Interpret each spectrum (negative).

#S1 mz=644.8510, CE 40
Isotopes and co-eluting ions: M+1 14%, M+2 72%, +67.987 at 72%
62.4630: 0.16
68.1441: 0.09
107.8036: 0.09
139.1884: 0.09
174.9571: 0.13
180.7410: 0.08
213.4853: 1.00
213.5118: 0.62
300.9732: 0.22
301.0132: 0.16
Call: Likely inorganic or metal-containing ion. Retention 11.4 min.

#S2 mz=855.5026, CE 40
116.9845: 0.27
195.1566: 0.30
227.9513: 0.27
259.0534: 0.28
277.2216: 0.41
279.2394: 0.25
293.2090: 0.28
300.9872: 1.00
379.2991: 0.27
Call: Tentative composition C45H76O13P-. A better scan would help confirm this. Much of the strong signal is not assigned to this ion. The spectrum may be mixed. Retention 11.3 min.

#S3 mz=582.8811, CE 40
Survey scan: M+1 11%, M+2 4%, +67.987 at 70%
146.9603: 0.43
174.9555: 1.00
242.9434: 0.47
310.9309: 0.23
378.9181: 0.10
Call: Likely inorganic or metal-containing ion. Retention 11.4 min.

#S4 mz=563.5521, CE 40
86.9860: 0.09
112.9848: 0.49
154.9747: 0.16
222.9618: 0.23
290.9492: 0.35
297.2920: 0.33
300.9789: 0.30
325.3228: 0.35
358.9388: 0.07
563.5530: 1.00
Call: Likely inorganic or metal-containing ion. The spectrum may be mixed. Retention 11.3 min.

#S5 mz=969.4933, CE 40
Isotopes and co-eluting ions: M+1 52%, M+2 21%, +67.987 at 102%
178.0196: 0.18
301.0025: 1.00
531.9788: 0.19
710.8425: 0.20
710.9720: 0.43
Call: Tentative composition C47H77F3O15P-. This ion alone may not settle the call. Retention 11.3 min.

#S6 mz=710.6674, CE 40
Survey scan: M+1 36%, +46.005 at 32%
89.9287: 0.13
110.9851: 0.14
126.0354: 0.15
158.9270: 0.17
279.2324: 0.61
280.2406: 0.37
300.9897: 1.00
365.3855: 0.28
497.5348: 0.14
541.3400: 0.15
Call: Tentative composition C44H88NO5-. A better scan would help confirm this. Much of the strong signal is not assigned to this ion. Retention 11.3 min.

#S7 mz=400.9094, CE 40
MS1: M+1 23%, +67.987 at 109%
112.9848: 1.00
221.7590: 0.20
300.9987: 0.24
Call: Likely inorganic or metal-containing ion. A better scan would help confirm this. Retention 11.3 min.

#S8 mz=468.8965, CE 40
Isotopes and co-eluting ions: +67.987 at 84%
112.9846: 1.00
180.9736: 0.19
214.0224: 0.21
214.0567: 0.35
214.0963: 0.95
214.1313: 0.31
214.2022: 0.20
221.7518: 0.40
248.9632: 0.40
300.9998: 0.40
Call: Likely inorganic or metal-containing ion. Retention 11.3 min.

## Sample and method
Organism: Triticum aestivum
Acquired on: Thermo Q Exactive HF-X Orbitrap
Preparation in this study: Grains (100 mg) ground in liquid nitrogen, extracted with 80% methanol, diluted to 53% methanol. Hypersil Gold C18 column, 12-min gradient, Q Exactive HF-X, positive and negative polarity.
Run details: strain: Zhoumai 22; material: grain; extract: 80% methanol; method: negative polarity, C18; chromatography: Reversed phase; Thermo Hypersil GOLD C18 (100 x 2.1mm, 1.9um)
Dataset: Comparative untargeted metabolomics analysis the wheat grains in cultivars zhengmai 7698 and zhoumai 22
